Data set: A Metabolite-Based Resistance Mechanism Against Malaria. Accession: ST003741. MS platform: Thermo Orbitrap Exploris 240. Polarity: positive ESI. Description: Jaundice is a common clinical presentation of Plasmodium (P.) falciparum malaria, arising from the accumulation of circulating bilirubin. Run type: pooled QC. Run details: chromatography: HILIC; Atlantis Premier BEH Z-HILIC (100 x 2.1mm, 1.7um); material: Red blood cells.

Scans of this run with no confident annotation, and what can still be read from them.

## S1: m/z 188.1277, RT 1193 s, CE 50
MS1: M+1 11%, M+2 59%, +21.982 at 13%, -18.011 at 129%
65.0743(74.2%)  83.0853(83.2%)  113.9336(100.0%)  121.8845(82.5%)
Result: Best ion formula, uncertain: C9H18NO3+. Much of the strong signal is not assigned to this ion.

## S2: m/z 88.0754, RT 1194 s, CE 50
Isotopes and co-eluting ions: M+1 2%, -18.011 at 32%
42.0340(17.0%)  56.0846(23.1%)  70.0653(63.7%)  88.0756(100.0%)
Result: C4H10NO+; most likely C4H9NO as [M+H]+. No structure assigned. Confidence 0.80.
Chance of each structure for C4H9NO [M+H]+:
  3-aminobut-3-en-2-ol, C=C(N)C(C)O: 0.10
  2-(1-Aziridinyl)ethanol, OCCN1CC1: 0.05
  (1-methylaziridin-2-yl)methanol, CN1CC1CO: 0.03
  other: 0.82
Annotated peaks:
  88.0756 precursor
  70.0653 C4H8N+ (loss of H2O)
  42.0340 C2H4N+ (loss of C2H6O)

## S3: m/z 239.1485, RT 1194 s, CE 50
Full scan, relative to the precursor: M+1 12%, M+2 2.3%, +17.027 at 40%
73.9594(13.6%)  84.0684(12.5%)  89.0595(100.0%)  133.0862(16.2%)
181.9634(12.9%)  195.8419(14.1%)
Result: Tentatively pentaethylene glycol, OCCOCCOCCOCCOCCO (C10H22O6, [M+H]+). Confidence 0.57.
Chance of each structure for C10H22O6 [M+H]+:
  pentaethylene glycol, OCCOCCOCCOCCOCCO: 0.57
  other: 0.43
Annotated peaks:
  133.0862 C6H13O3+
  89.0595 C4H9O2+

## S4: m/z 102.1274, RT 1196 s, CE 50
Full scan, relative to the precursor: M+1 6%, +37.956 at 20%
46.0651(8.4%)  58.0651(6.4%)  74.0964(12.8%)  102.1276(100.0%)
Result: [M+H]+ of C6H15N, probably Triethylamine, CCN(CC)CC. Likely class: Organonitrogen compounds. Confidence 0.71.
Chance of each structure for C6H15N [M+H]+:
  Triethylamine, CCN(CC)CC: 0.71
  other: 0.29
Annotated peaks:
  102.1276 precursor
  74.0964 C4H12N+ (loss of C2H4)
  58.0651 C3H8N+ (loss of C3H8)
  46.0651 C2H8N+ (loss of C4H8)

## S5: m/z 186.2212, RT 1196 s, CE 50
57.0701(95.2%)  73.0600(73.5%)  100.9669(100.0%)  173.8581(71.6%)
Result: Best ion formula, uncertain: C12H28N+. Much of the strong signal is not assigned to this ion. The spectrum may be mixed.

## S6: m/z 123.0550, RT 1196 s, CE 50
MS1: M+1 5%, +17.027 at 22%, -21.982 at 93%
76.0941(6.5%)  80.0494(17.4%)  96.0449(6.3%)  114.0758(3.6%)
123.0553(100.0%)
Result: Tentatively Isonicotinamide, NC(=O)c1ccncc1 or a related isomer (C6H6N2O, [M+H]+). Confidence 0.53.
Chance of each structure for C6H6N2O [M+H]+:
  Nicotinamide, NC(=O)c1cccnc1: 0.30
  Isonicotinamide, NC(=O)c1ccncc1: 0.30
  other: 0.40
Annotated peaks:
  123.0553 precursor
  96.0449 C5H6NO+ (loss of HCN)
  80.0494 C5H6N+ (loss of HNCO)

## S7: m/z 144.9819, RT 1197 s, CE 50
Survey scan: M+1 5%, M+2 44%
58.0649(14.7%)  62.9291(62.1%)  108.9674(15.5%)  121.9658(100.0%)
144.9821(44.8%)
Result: Reads as inorganic or metal-containing ion. Confidence 0.65.

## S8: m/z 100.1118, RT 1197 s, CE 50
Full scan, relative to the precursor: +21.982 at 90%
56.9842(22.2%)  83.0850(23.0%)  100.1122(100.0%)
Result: Composition C6H14N+; not identified further. This scan alone may not settle the call. Confidence 0.98.
Annotated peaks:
  100.1122 precursor
  83.0850 C6H11+ (loss of NH3)

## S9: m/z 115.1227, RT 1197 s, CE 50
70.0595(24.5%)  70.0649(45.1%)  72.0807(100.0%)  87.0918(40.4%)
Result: C6H15N2+; most likely C6H14N2 as [M+H]+. No structure assigned. Confidence 0.73. The spectrum may be mixed.
Chance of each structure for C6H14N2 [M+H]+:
  1,4-Dimethylpiperazine, CN1CCN(C)CC1: 0.10
  1-ethylpiperazine, CCN1CCNCC1: 0.05
  3-N-ethenylbutane-1,3-diamine, C=CNC(C)CCN: 0.04
  other: 0.81
Annotated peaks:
  87.0918 C4H11N2+ (loss of C2H4)
  72.0807 C4H10N+ (loss of C2H5N)
  70.0649 C4H8N+ (loss of C2H7N)

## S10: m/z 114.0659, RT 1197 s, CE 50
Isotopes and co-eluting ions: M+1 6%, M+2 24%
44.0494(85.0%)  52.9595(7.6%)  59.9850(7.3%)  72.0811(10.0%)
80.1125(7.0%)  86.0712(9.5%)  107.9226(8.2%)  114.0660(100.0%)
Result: C4H8N3O+; most likely C4H7N3O as [M+H]+. No structure assigned. This scan alone may not settle the call. Confidence 0.80.
Chance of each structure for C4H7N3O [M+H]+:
  Creatinine, CN1CC(=O)NC1=N: 0.30
  other: 0.70
Annotated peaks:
  114.0660 precursor
  86.0712 C3H8N3+ (loss of CO)
  44.0494 C2H6N+ (loss of C2H2N2O)

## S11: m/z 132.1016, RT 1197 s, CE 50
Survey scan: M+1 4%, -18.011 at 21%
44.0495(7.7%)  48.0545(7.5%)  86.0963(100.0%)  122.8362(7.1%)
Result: C6H14NO2+; most likely C6H13NO2 as [M+H]+. No structure assigned. Likely class: Carboxylic acids and derivatives. Confidence 0.86.
Chance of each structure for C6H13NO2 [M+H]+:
  Leucine, CC(C)CC(N)C(=O)O: 0.30
  other: 0.70
Annotated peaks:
  86.0963 C5H12N+ (loss of CH2O2)
  44.0495 C2H6N+ (loss of C4H8O2)

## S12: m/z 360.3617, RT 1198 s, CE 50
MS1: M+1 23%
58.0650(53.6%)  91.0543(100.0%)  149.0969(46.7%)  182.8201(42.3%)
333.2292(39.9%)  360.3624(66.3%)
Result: Tentatively Cetalkonium, CCCCCCCCCCCCCCCC[N+](C)(C)Cc1ccccc1 or a related isomer (C25H46N, [M]+). Likely class: Benzene and substituted derivatives. Confidence 0.51.
Chance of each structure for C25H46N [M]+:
  Cetalkonium, CCCCCCCCCCCCCCCC[N+](C)(C)Cc1ccccc1: 0.51
  other: 0.49
Annotated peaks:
  360.3624 precursor
  91.0543 C7H7+
  58.0650 C3H8N+

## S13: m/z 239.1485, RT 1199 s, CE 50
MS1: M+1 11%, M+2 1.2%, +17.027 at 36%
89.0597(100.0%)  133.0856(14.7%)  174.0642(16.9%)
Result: Tentatively pentaethylene glycol, OCCOCCOCCOCCOCCO (C10H22O6, [M+H]+). Confidence 0.59.
Chance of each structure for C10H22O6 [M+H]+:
  pentaethylene glycol, OCCOCCOCCOCCOCCO: 0.59
  other: 0.41
Annotated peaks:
  133.0856 C6H13O3+
  89.0597 C4H9O2+

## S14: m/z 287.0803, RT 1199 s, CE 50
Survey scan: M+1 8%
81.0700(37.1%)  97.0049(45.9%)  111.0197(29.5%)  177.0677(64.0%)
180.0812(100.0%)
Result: C9H21O6P2+; most likely C9H20O6P2 as [M+H]+. No structure assigned. Confidence 0.73.
Chance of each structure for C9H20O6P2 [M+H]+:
  CCC1(COP(C)(=O)OC)COP(C)(=O)OC1: 0.31
  other: 0.69
Annotated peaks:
  177.0677 C7H14O3P+
  111.0197 C2H8O3P+
  97.0049 CH6O3P+
  81.0700 C6H9+
